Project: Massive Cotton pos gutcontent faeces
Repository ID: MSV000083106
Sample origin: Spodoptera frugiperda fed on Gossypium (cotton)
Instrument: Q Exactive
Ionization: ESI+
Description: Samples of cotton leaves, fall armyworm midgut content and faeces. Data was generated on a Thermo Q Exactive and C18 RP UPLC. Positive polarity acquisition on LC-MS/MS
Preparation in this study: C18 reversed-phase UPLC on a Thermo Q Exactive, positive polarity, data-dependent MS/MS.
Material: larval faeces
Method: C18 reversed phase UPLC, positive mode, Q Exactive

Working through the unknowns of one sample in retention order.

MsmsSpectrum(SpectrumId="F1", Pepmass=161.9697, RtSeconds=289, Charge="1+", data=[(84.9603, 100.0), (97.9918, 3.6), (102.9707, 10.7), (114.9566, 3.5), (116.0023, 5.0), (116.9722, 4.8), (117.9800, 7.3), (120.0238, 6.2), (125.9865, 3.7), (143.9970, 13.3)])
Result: Reads as inorganic or metal-containing ion. (p = 0.80)

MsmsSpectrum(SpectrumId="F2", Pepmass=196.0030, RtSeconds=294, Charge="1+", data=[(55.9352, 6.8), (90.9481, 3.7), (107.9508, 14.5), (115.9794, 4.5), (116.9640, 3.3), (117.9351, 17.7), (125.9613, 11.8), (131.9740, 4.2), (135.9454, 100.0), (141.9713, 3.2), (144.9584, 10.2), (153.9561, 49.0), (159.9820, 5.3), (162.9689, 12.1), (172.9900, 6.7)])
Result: Reads as inorganic or metal-containing ion. (p = 0.80)

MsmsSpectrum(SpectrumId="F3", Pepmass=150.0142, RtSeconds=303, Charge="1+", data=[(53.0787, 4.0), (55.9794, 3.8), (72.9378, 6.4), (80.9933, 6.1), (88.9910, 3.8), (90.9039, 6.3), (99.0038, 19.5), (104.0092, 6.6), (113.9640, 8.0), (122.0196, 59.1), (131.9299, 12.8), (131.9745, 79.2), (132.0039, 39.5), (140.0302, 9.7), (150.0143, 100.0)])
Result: Neutral losses: H2O to 132.0039, CO to 122.0196.

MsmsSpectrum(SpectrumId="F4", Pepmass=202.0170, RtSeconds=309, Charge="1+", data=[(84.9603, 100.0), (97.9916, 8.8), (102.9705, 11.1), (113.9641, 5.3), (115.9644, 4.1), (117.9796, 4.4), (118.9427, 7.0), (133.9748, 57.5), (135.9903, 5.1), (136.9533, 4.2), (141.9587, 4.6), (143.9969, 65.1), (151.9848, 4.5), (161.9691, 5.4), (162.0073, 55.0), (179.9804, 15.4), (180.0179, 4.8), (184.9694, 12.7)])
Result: Reads as inorganic or metal-containing ion. (p = 0.80)

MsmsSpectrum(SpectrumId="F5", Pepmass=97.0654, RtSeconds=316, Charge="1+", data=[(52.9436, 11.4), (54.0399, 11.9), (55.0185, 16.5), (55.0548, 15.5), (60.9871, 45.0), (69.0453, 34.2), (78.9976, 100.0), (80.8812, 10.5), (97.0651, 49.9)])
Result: Neutral losses: C2H2O to 55.0548, C3H6 to 55.0185. Low-mass fragments fit 69.0453 C3H5N2+, 55.0548 C4H7+, 55.0185 C3H3O+.

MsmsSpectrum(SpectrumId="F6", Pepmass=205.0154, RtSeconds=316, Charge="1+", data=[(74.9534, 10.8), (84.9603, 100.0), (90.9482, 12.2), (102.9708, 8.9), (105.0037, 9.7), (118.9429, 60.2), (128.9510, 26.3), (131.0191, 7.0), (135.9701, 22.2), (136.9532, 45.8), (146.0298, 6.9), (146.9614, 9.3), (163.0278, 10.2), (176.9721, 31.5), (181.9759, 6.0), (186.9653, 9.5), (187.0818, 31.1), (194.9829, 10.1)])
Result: Reads as inorganic or metal-containing ion. (p = 0.80)

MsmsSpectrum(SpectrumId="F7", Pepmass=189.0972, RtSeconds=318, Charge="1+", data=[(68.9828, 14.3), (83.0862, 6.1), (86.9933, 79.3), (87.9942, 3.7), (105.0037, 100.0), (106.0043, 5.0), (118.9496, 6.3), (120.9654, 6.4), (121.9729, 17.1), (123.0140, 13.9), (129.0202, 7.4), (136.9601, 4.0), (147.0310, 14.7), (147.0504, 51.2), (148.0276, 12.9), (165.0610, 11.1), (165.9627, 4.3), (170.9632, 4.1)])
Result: Neutral losses: C3H6 to 147.0504.

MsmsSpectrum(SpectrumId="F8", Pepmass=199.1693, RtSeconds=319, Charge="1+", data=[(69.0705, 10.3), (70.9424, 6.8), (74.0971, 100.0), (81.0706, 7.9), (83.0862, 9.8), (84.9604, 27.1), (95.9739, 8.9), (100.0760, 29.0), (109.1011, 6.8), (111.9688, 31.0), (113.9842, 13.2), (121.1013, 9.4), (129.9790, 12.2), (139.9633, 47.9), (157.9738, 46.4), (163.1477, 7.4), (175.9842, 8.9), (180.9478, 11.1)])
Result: Likely formula C12H22O2 ([M+H]+, ion C12H23O2+). Some main peaks are unassigned, so the spectrum may be mixed.

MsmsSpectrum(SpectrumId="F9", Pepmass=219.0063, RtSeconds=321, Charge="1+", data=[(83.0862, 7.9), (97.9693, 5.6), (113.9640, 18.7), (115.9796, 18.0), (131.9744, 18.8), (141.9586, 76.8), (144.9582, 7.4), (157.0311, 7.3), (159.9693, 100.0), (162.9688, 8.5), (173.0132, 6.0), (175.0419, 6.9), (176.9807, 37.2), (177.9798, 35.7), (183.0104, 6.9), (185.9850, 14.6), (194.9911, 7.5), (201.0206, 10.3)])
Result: Reads as inorganic or metal-containing ion. (p = 0.80)

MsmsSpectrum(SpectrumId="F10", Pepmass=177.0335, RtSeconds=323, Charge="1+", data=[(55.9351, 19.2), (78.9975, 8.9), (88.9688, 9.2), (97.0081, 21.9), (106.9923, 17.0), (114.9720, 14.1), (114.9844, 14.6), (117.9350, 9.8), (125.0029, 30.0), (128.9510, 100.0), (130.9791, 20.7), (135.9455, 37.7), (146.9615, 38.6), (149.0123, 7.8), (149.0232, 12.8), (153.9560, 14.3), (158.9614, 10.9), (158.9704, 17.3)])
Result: Reads as inorganic or metal-containing ion. (p = 0.80)

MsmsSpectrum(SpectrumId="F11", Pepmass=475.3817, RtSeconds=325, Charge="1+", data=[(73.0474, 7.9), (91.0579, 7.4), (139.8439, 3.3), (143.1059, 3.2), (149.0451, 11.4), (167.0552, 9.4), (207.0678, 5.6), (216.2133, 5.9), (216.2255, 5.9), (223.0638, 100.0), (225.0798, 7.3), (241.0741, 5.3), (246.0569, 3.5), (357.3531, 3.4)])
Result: Reads as siloxane background ion. (p = 0.95)

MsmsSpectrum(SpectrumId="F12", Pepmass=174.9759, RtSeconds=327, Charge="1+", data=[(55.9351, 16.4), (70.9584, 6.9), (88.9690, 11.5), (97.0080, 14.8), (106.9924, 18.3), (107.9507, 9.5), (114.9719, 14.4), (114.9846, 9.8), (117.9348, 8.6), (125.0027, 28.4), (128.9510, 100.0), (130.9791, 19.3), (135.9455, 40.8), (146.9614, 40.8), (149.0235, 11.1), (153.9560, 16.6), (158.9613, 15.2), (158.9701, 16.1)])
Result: Reads as inorganic or metal-containing ion. (p = 0.80)

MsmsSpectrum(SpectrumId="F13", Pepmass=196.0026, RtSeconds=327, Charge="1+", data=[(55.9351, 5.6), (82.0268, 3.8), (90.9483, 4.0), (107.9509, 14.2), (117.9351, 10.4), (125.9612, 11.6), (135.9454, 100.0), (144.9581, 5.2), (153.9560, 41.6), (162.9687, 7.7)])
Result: Reads as inorganic or metal-containing ion. (p = 0.80)

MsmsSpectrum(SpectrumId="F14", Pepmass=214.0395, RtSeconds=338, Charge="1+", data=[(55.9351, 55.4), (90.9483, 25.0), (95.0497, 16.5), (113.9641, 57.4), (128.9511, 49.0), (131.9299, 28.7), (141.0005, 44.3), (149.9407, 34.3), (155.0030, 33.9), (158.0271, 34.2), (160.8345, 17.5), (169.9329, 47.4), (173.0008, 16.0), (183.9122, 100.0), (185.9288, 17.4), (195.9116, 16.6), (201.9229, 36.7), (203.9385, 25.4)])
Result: Reads as inorganic or metal-containing ion. (p = 0.65)

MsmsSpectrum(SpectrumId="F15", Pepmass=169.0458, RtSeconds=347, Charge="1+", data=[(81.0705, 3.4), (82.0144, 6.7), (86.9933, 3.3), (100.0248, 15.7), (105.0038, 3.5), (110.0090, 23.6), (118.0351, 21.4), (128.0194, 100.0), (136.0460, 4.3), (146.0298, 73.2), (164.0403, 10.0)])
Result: Reads as magnesium adduct ion (MgC5H9N2O3+). (p = 0.93)

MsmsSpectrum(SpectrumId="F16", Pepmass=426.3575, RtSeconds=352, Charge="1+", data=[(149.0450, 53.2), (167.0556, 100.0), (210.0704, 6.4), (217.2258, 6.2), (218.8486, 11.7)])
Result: Reads as siloxane background ion. A better scan would help confirm this. (p = 0.93)

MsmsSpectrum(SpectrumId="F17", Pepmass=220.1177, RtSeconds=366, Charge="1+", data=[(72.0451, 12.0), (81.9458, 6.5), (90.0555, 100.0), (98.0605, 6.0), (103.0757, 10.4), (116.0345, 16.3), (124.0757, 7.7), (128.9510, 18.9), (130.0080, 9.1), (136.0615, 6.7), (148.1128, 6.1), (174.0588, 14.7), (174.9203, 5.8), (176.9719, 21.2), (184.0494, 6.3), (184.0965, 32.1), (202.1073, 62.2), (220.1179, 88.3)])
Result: [M+H]+ of C9H17NO5, probably pantothenic acid, CC(C)(CO)C(O)C(=O)NCCC(=O)O. Likely class: Organooxygen compounds. (p = 0.87).
Chance of each structure for C9H17NO5 [M+H]+: 0.87 pantothenic acid, CC(C)(CO)C(O)C(=O)NCCC(=O)O | 0.13 not listed
Annotated peaks: 72.0451 C3H6NO+ | 90.0555 C3H8NO2+ | 98.0605 C5H8NO+ | 103.0757 C5H11O2+ | 116.0345 C4H6NO3+ | 124.0757 C7H10NO+ (C2H8O4 lost) | 136.0615 C4H10NO4+ (C5H8O lost) | 184.0965 C9H14NO3+ (2 H2O lost) | 202.1073 C9H16NO4+ (H2O lost) | 220.1179 C9H18NO5+ precursor

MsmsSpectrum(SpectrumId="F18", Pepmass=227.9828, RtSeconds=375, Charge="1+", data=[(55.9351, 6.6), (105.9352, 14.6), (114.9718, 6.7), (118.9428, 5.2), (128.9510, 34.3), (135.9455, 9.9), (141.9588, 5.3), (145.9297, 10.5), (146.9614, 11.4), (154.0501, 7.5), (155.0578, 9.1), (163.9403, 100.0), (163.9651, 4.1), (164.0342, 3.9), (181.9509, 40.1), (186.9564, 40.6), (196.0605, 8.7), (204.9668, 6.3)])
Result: Reads as inorganic or metal-containing ion. (p = 0.80)

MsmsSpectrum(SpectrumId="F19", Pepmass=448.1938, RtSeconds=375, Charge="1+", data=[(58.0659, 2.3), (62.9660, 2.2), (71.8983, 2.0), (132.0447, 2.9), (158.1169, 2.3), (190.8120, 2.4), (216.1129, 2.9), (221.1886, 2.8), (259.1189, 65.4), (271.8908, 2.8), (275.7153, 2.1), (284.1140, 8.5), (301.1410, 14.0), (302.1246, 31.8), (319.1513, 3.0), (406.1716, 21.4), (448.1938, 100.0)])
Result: Tentatively NC1=NC2NCC(CNc3ccc(C(=O)NC(CCC(=O)O)C(=O)O)cc3)NC2C(=O)N1 (C19H25N7O6, [M+H]+). Likely class: Carboxylic acids and derivatives. (p = 0.58).
Chance of each structure for C19H25N7O6 [M+H]+: 0.58 NC1=NC2NCC(CNc3ccc(C(=O)NC(CCC(=O)O)C(=O)O)cc3)NC2C(=O)N1 | 0.42 not listed
Annotated peaks: 132.0447 C8H6NO+ | 216.1129 C12H14N3O+ | 302.1246 C14H16N5O3+ | 319.1513 C14H19N6O3+ | 448.1938 C19H26N7O6+ precursor

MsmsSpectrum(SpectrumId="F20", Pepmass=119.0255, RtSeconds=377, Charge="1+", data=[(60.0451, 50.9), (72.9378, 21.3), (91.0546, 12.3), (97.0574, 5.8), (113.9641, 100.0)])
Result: No annotation.

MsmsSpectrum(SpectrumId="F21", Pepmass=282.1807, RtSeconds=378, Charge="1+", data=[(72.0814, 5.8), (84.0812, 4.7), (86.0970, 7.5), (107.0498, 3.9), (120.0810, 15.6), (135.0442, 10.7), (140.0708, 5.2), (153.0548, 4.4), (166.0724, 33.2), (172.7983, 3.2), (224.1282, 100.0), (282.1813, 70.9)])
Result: Low-mass fragments fit 140.0708 C7H10NO2+, 120.0810 C8H10N+, 86.0970 C5H12N+, 72.0814 C4H10N+. Possible markers: 120.0810 (phenylalanine immonium).

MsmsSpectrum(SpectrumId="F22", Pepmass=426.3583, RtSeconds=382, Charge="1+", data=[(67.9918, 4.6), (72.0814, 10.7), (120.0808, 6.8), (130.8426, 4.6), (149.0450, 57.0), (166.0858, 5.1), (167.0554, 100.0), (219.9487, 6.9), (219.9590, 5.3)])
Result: Reads as siloxane background ion. (p = 0.95)

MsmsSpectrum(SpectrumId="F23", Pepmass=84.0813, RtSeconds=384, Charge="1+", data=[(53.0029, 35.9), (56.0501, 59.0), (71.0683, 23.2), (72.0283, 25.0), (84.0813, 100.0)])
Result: Likely formula C5H9N ([M+H]+, ion C5H10N+).

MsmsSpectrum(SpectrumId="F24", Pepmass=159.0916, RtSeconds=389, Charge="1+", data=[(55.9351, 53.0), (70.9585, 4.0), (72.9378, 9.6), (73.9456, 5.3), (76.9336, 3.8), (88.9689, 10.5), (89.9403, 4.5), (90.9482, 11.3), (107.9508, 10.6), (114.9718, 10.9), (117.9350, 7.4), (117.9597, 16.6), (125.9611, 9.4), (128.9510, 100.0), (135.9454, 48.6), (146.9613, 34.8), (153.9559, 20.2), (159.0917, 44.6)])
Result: Reads as inorganic or metal-containing ion. (p = 0.80)

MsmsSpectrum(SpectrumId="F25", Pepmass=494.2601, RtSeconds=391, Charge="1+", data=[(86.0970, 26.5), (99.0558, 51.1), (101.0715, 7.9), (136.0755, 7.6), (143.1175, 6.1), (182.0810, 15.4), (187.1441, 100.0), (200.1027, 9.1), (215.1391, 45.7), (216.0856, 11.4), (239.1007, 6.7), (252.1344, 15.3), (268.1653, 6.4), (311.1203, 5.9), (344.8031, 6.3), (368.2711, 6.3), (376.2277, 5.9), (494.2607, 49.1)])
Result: Ion formula probably C23H36N5O7+. (p = 0.55).
Annotated peaks: 86.0970 C5H12N+ | 99.0558 C4H7N2O+ | 101.0715 C4H9N2O+ | 136.0755 C8H10NO+ | 143.1175 C7H15N2O+ | 182.0810 C9H12NO3+ | 187.1441 C9H19N2O2+ | 200.1027 C8H14N3O3+ | 215.1391 C10H19N2O3+ | 216.0856 C7H12N4O4+• | 252.1344 C12H18N3O3+ | 494.2607 C23H36N5O7+ precursor
